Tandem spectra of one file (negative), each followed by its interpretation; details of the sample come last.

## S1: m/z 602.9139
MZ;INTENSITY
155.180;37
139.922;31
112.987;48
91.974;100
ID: Reads as inorganic or metal-containing ion. Estimated probability 0.65. Retention time: 1333 s. CE 27.5.

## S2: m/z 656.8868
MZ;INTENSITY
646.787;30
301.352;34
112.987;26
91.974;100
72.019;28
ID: Reads as inorganic or metal-containing ion. Estimated probability 0.65. Retention time: 1216 s. CE 27.5.

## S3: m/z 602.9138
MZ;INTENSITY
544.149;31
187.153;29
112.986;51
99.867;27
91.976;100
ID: Reads as inorganic or metal-containing ion. Estimated probability 0.65. Retention time: 1354 s. CE 27.5.

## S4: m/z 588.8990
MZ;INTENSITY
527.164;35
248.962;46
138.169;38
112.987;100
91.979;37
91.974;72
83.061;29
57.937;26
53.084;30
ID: Reads as inorganic or metal-containing ion. This scan alone may not settle the call. Estimated probability 0.78. Retention time: 1271 s. CE 27.5.

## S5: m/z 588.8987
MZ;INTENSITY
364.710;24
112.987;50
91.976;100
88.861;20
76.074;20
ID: Reads as inorganic or metal-containing ion. Estimated probability 0.65. Retention time: 1229 s. CE 27.5.

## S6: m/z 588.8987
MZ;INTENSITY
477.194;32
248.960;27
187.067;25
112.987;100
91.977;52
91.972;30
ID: Reads as inorganic or metal-containing ion. Estimated probability 0.80. Retention time: 1357 s. CE 27.5.

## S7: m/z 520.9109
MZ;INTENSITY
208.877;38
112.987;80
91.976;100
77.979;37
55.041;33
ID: Reads as inorganic or metal-containing ion. Estimated probability 0.65. Retention time: 1227 s. CE 27.5.

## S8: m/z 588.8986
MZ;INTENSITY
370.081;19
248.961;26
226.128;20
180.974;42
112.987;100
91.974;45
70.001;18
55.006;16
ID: Reads as inorganic or metal-containing ion. Estimated probability 0.80. Retention time: 1314 s. CE 27.5.

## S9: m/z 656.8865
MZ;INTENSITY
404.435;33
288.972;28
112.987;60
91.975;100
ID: Reads as inorganic or metal-containing ion. Estimated probability 0.65. Retention time: 1281 s. CE 27.5.

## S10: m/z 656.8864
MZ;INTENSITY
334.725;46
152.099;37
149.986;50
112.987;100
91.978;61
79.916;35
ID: Reads as inorganic or metal-containing ion. Estimated probability 0.65. Retention time: 1323 s. CE 27.5.

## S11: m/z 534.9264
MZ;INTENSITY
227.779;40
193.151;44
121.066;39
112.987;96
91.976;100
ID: Reads as inorganic or metal-containing ion. Estimated probability 0.65. Retention time: 1361 s. CE 27.5.

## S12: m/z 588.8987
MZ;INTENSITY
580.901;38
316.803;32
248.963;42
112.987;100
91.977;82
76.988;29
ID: Reads as inorganic or metal-containing ion. This scan alone may not settle the call. Estimated probability 0.78. Retention time: 1186 s. CE 27.5.

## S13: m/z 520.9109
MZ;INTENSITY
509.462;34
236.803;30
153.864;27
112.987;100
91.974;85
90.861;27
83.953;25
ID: Reads as inorganic or metal-containing ion. Estimated probability 0.65. Retention time: 1314 s. CE 27.5.

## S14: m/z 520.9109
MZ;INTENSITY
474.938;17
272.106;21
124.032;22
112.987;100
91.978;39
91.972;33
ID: Reads as inorganic or metal-containing ion. This scan alone may not settle the call. Estimated probability 0.78. Retention time: 1357 s. CE 27.5.

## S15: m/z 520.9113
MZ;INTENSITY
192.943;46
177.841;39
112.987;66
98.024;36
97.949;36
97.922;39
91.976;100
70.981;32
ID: Reads as inorganic or metal-containing ion. Estimated probability 0.65. Retention time: 1184 s. CE 27.5.

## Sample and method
Mass spectrometer: Thermo Q Exactive Orbitrap
This injection: run type: blank
Study: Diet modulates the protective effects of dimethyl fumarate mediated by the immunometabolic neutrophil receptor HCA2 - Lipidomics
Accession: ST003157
